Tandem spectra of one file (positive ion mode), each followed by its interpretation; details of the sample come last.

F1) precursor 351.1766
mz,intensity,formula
72.081,26,C4H10N+
84.081,19,C5H10N+
86.096,23,C5H12N+
122.060,11,C7H8NO+
150.091,26,C9H12NO+
151.039,13,C8H7O3+
164.107,20,C10H14NO+
179.034,31,C9H7O4+
186.112,17,C9H16NO3+
196.060,12,
200.128,22,C10H18NO3+
251.139,16,C13H19N2O3+
267.133,49,C13H19N2O4+
297.143,100,C14H21N2O5+
298.147,19,
315.154,30,C14H23N2O6+
316.102,14,
333.165,15,C14H25N2O7+
What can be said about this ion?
Likely formula C14H26N2O8 ([M+H]+, ion C14H27N2O8+). RT = 22 s

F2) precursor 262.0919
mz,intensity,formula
72.081,23,C4H10N+
81.034,19,C5H5O+
84.044,18,C4H6NO+
84.081,49,C5H10N+
97.028,27,C5H5O2+
101.060,18,C5H9O2+
114.091,26,C6H12NO+
118.086,14,C5H12NO2+
130.086,23,C6H12NO2+
144.065,14,C6H10NO3+
180.065,32,C9H10NO3+
209.128,36,
216.087,15,C9H14NO5+
216.123,31,
226.071,17,C10H12NO5+
244.117,100,
245.119,16,
262.091,15,C10H16NO7+ precursor
Best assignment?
Likely formula C10H15NO7 ([M+H]+, ion C10H16NO7+). RT = 20 s

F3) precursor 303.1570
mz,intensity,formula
70.065,27,C4H8N+
72.081,100,C4H10N+
84.045,10,C4H6NO+
84.081,35,C5H10N+
86.096,86,C5H12N+
87.055,10,C3H7N2O+
110.071,45,
116.071,22,C5H10NO2+
129.102,22,
133.061,30,C4H9N2O3+
141.066,11,C6H9N2O2+
143.118,33,C7H15N2O+
158.093,11,
171.149,27,C9H19N2O+
186.124,10,
187.107,11,C8H15N2O3+
199.144,11,C10H19N2O2+
257.113,11,C11H17N2O5+
What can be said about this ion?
Best ion formula, uncertain: C13H23N2O6+. This spectrum alone may not be enough to confirm it. RT = 25 s.
Candidates for C13H22N2O6 [M+H]+, with the chance of each: CC(=O)NC(CCCN(O)C(=O)C=C(C)CCO)C(=O)O (0.29); other (0.71)

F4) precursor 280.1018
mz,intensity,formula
72.081,18,C4H10N+
81.034,37,C5H5O+
84.044,18,C4H6NO+
84.081,35,C5H10N+
97.028,39,C5H5O2+
118.086,20,C5H12NO2+
128.070,20,C6H10NO2+
130.050,23,C5H8NO3+
130.086,30,C6H12NO2+
131.058,17,
180.065,57,C9H10NO3+
216.087,27,C9H14NO5+
216.123,38,
226.071,42,C10H12NO5+
244.081,36,C10H14NO6+
244.117,37,
262.091,77,C10H16NO7+
262.128,100,
What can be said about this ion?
Likely formula C10H17NO8 ([M+H]+, ion C10H18NO8+). A better scan would help confirm this. RT = 19 s.
Candidates for C10H17NO8 [M+H]+, with the chance of each: O=C(O)CCC(NCC1(O)OCC(O)C1O)C(=O)O (in silico) (0.06); O=C(O)CCC(NCC(=O)C(O)C(O)CO)C(=O)O (in silico) (0.03); NC(CCC(=O)O)C(=O)OCC1OC(O)C(O)C1O (0.03); other (0.88)

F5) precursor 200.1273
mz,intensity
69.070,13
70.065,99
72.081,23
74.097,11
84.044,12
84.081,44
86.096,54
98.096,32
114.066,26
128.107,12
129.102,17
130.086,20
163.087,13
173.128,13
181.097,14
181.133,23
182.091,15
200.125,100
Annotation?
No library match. Candidate ion formulas, none certain: C10H18NO3+ (score 0.14, explains 62%). By mass alone: 98.096 C6H12N+, 86.096 C5H12N+, 84.081 C5H10N+, 84.044 C4H6NO+, 74.097 C4H12N+, 72.081 C4H10N+, 70.065 C4H8N+, 69.070 C5H9+. RT = 26 s

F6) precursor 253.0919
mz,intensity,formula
55.055,4,
70.065,3,
72.081,4,
84.081,8,C5H10N+
86.097,10,
101.060,5,C5H9O2+
118.065,4,C8H8N+
120.081,15,
136.062,5,
136.076,5,C8H10NO+
137.046,100,C5H5N4O+
138.050,5,
152.071,4,C8H10NO2+
165.055,5,
182.081,8,C9H12NO3+
207.076,4,
208.060,13,
208.096,4,
What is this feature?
[M+H]+ of C10H12N4O4; a weak lead is Deoxyinosine, O=c1[nH]cnc2c1ncn2C1CC(O)C(CO)O1 or something close to it. RT = 28 s.
Candidates for C10H12N4O4 [M+H]+, with the chance of each: Deoxyinosine, O=c1[nH]cnc2c1ncn2C1CC(O)C(CO)O1 (0.37); 1-[4-hydroxy-5-(hydroxymethyl)oxolan-2-yl]-7H-purin-6-one, O=c1c2[nH]cnc2ncn1C1CC(O)C(CO)O1 (0.03); other (0.60)

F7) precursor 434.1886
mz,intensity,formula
70.065,10,C4H8N+
72.081,24,C4H10N+
84.081,10,C5H10N+
86.096,6,C5H12N+
112.039,5,C5H6NO2+
112.112,5,C7H14N+
127.086,16,C6H11N2O+
137.046,15,
169.097,42,C8H13N2O2+
196.097,16,C10H14NO3+
201.069,28,
235.057,5,
257.197,5,C12H25N4O2+
272.142,5,C12H22N3O2S+
306.129,5,
323.156,13,C12H27N4O2S2+
416.178,7,C17H30N5O3S2+
434.189,100,C17H32N5O4S2+ precursor
Best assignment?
Likely formula C17H31N5O4S2 ([M+H]+, ion C17H32N5O4S2+). A better scan would help confirm this. RT = 25 s

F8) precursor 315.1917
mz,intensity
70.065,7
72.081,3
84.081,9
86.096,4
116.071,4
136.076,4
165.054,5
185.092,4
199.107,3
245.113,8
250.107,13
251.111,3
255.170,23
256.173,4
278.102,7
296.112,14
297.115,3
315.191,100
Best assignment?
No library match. Formula: undetermined. Neutral losses: C2H4O2 to 255.170. By mass alone: 116.071 C5H10NO2+, 86.096 C5H12N+, 84.081 C5H10N+, 72.081 C4H10N+, 70.065 C4H8N+. RT = 27 s

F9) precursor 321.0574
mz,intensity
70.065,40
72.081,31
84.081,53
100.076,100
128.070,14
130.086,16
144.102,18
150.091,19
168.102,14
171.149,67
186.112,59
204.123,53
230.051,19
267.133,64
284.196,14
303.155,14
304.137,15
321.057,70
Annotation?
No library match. Formula: undetermined. By mass alone: 84.081 C5H10N+, 72.081 C4H10N+, 70.065 C4H8N+. RT = 17 s

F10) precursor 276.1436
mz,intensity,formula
72.081,18,C4H10N+
84.044,14,C4H6NO+
84.081,21,C5H10N+
86.096,59,C5H12N+
88.039,19,C3H6NO2+
97.028,15,C5H5O2+
126.055,28,C6H8NO2+
128.107,17,C7H14NO+
132.102,27,C6H14NO2+
138.055,100,C7H8NO2+
144.065,23,C6H10NO3+
159.113,17,
168.065,15,
212.128,18,C11H18NO3+
223.144,16,
230.138,65,C11H20NO4+
258.133,51,C12H20NO5+
276.143,51,C12H22NO6+ precursor
What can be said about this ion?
Best ion formula, uncertain: C12H22NO6+. A better scan would help confirm this. RT = 22 s

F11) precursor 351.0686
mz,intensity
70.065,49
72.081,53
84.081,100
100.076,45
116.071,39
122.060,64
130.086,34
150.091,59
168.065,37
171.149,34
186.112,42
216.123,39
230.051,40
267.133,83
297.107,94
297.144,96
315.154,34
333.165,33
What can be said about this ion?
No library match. Formula: undetermined. By mass alone: 116.071 C5H10NO2+, 84.081 C5H10N+, 72.081 C4H10N+, 70.065 C4H8N+. RT = 19 s

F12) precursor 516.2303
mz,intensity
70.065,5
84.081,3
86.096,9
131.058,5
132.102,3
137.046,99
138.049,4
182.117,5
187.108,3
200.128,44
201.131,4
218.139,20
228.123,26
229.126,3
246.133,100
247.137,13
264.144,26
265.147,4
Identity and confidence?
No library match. Formula: undetermined. By mass alone: 86.096 C5H12N+, 70.065 C4H8N+. RT = 26 s

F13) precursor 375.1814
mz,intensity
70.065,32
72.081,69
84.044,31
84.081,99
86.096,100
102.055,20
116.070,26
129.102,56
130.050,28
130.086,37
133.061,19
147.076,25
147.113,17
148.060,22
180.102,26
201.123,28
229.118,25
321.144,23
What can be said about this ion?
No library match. Formula: undetermined. By mass alone: 130.050 C5H8NO3+, 116.070 C5H10NO2+, 102.055 C4H8NO2+, 86.096 C5H12N+, 84.081 C5H10N+, 84.044 C4H6NO+, 72.081 C4H10N+, 70.065 C4H8N+. RT = 24 s

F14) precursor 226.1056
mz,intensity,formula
55.055,20,C4H7+
70.065,20,C4H8N+
83.049,11,C5H7O+
84.044,20,C4H6NO+
84.081,52,C5H10N+
85.028,26,C4H5O2+
87.044,13,C4H7O2+
96.044,62,C5H6NO+
101.060,43,C5H9O2+
108.044,35,C6H6NO+
110.071,10,
116.071,37,C5H10NO2+
126.055,76,C6H8NO2+
130.086,10,C6H12NO2+
140.034,42,C6H6NO3+
209.091,8,
209.128,15,
226.107,100,C11H16NO4+ precursor
What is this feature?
Likely formula C11H15NO4 ([M+H]+, ion C11H16NO4+). RT = 20 s

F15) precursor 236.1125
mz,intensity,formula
60.045,20,C2H6NO+
70.065,8,C4H8N+
84.044,35,C4H6NO+
84.081,10,C5H10N+
86.096,11,C5H12N+
96.044,12,C5H6NO+
97.028,7,C5H5O2+
98.060,15,C5H8NO+
126.055,100,C6H8NO2+
138.055,76,C7H8NO2+
144.065,56,C6H10NO3+
150.058,9,
168.065,19,C8H10NO3+
186.076,31,C8H12NO4+
200.091,8,C9H14NO4+
204.086,26,C8H14NO5+
218.103,19,C9H16NO5+
218.138,9,
What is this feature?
[M+H]+ of C9H17NO6; probably Methyl 2-acetamido-2-deoxy-glucopyranoside, COC1OC(CO)C(O)C(O)C1NC(C)=O or a near isomer. Likely class: Organooxygen compounds. RT = 21 s.
Candidates for C9H17NO6 [M+H]+, with the chance of each: Methyl 2-acetamido-2-deoxy-glucopyranoside, COC1OC(CO)C(O)C(O)C1NC(C)=O (0.29); COC1OC(CO)C(O)C(NC(C)=O)C1O (0.04); COC1OC(C(O)CO)C(O)C1NC(C)=O (0.03); other (0.64)

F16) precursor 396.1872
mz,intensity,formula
57.034,5,C3H5O+
73.029,13,C3H5O2+
84.081,8,C5H10N+
86.096,20,C5H12N+
88.039,8,C3H6NO2+
144.102,5,C7H14NO2+
164.107,9,C10H14NO+
182.117,5,C10H16NO2+
200.128,40,C10H18NO3+
210.112,8,C11H16NO3+
218.139,14,C10H20NO4+
228.123,19,C11H18NO4+
246.133,100,C11H20NO5+
247.137,13,
311.159,16,
332.169,7,C15H26NO7+
359.181,7,
378.175,14,C16H28NO9+
Identity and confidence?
Likely formula C16H29NO10 ([M+H]+, ion C16H30NO10+). RT = 27 s

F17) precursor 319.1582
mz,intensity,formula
70.065,87,C4H8N+
72.081,34,C4H10N+
84.081,44,C5H10N+
100.076,46,C5H10NO+
110.071,19,C5H8N3+
116.070,50,C5H10NO2+
128.070,19,C6H10NO2+
158.081,23,C7H12NO3+
158.093,39,C6H12N3O2+
171.149,32,C9H19N2O+
186.112,22,C9H16NO3+
204.099,23,C7H14N3O4+
204.124,24,C9H18NO4+
265.118,28,
274.139,21,C11H20N3O5+
283.128,24,
301.149,27,C12H21N4O5+
319.160,100,C12H23N4O6+ precursor
What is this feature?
Likely formula C12H22N4O6 ([M+H]+, ion C12H23N4O6+). RT = 19 s.
Candidates for C12H22N4O6 [M+H]+, with the chance of each: N=C(NCCCC(N)C(=O)O)NC(CCCC(=O)O)C(=O)O (0.10); N=C(N)NCCCC(NC(CCCC(=O)O)C(=O)O)C(=O)O (0.04); other (0.86)

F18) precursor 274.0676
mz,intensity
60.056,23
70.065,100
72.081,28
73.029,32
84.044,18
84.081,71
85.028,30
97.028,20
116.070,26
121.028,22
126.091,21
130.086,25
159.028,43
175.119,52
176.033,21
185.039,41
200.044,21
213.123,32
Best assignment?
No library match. Formula: undetermined. By mass alone: 116.070 C5H10NO2+, 85.028 C4H5O2+, 84.081 C5H10N+, 84.044 C4H6NO+, 73.029 C3H5O2+, 72.081 C4H10N+, 70.065 C4H8N+. RT = 19 s

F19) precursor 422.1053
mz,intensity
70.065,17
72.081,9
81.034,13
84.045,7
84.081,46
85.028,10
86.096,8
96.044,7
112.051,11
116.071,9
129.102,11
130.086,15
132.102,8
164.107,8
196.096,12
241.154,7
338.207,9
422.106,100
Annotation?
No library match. Formula: undetermined. By mass alone: 116.071 C5H10NO2+, 86.096 C5H12N+, 85.028 C4H5O2+, 84.081 C5H10N+, 84.045 C4H6NO+, 72.081 C4H10N+, 70.065 C4H8N+. RT = 18 s

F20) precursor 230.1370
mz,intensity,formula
56.050,8,C3H6N+
70.065,18,C4H8N+
71.049,61,C4H7O+
72.081,30,C4H10N+
84.081,13,C5H10N+
86.096,14,C5H12N+
100.076,58,C5H10NO+
101.060,83,C5H9O2+
113.060,45,C6H9O2+
118.086,100,C5H12NO2+
129.102,9,
142.086,9,C7H12NO2+
142.123,21,C8H16NO+
144.102,22,C7H14NO2+
193.097,11,
211.107,10,
213.196,13,
230.138,40,C11H20NO4+ precursor
Annotation?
Likely formula C11H19NO4 ([M+H]+, ion C11H20NO4+). RT = 26 s.
Candidates for C11H19NO4 [M+H]+, with the chance of each: 3-methyl-2-(5-oxohexanoylamino)butanoic acid, CC(=O)CCCC(=O)NC(C(=O)O)C(C)C (0.26); CCCC(=O)CC(=O)NC(C(=O)O)C(C)C (in silico) (0.04); other (0.70)

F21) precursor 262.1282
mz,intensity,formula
72.081,29,C4H10N+
81.034,19,C5H5O+
84.044,19,C4H6NO+
84.081,50,C5H10N+
86.096,17,C5H12N+
97.028,27,C5H5O2+
101.060,19,C5H9O2+
114.091,25,C6H12NO+
118.086,14,C5H12NO2+
130.086,23,C6H12NO2+
144.065,14,C6H10NO3+
180.065,27,C9H10NO3+
209.128,34,
216.123,27,C10H18NO4+
226.071,16,
244.117,100,C11H18NO5+
245.119,16,
262.128,40,C11H20NO6+ precursor
Identity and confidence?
Ion formula C11H20NO6+; adduct and structure open. A better scan would help confirm this. RT = 20 s

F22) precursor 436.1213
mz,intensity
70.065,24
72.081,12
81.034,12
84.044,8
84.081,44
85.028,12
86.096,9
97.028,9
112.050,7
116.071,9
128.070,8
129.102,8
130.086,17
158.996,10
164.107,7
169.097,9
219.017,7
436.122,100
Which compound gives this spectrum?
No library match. Formula: undetermined. By mass alone: 116.071 C5H10NO2+, 86.096 C5H12N+, 85.028 C4H5O2+, 84.081 C5H10N+, 84.044 C4H6NO+, 72.081 C4H10N+, 70.065 C4H8N+. RT = 18 s

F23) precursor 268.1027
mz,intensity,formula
71.049,4,C4H7O+
84.081,19,C5H10N+
86.096,6,
101.060,8,C5H9O2+
110.071,86,C5H8N3+
122.071,9,C6H8N3+
130.086,14,C6H12NO2+
136.062,100,C5H6N5+
137.046,79,C5H5N4O+
152.057,84,C5H6N5O+
153.041,5,C5H5N4O2+
153.061,4,
156.077,27,C6H10N3O2+
169.097,4,C8H13N2O2+
197.055,23,C8H9N2O4+
222.124,4,
223.156,6,
251.152,5,
Identity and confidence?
Best ion formula, uncertain: C10H14N5O4+. A better scan would help confirm this. RT = 21 s.
Candidates for C10H13N5O4 [M+H]+, with the chance of each: 2'-Deoxyguanosine, N=c1nc(O)c2ncn(C3CC(O)C(CO)O3)c2[nH]1 (0.19); other (0.81)

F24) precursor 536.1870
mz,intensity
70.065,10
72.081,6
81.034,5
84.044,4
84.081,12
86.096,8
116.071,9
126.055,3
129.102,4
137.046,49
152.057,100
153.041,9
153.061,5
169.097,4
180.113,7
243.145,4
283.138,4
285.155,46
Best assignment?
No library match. Formula: undetermined. By mass alone: 116.071 C5H10NO2+, 86.096 C5H12N+, 84.081 C5H10N+, 72.081 C4H10N+, 70.065 C4H8N+. RT = 27 s

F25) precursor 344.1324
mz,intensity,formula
70.065,21,C4H8N+
72.081,16,C4H10N+
84.081,19,C5H10N+
97.028,14,C5H5O2+
123.044,16,C7H7O2+
127.039,13,C6H7O3+
136.076,37,C8H10NO+
147.076,16,
148.075,37,C9H10NO+
165.054,47,C9H9O3+
182.081,40,C9H12NO3+
194.081,19,C10H12NO3+
260.091,14,C14H14NO4+
280.117,49,C14H18NO5+
308.112,62,C15H18NO6+
309.115,12,
326.123,100,C15H20NO7+
327.126,20,
What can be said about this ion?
[M+H]+ of C15H21NO8; probably N-Fructosyl tyrosine, O=C(O)C(Cc1ccc(O)cc1)NCC1(O)OC(CO)C(O)C1O or a near isomer. Likely class: Carboxylic acids and derivatives. RT = 22 s.
Candidates for C15H21NO8 [M+H]+, with the chance of each: N-Fructosyl tyrosine, O=C(O)C(Cc1ccc(O)cc1)NCC1(O)OC(CO)C(O)C1O (0.27); N-(1-deoxy-fructopyranos-1-yl)-tyrosine betaine, O=C(O)C(Cc1ccc(O)cc1)NCC1(O)OCC(O)C(O)C1O (0.15); O=C(O)C(Cc1ccc(O)cc1)NCC(=O)C(O)C(O)C(O)CO (0.03); other (0.55)

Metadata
Species: Mus musculus
Mass spectrometer: Q Exactive
Strain: C57BL/6N
Material: feces
Method: C18 UHPLC, Q Exactive, positive mode
Dataset: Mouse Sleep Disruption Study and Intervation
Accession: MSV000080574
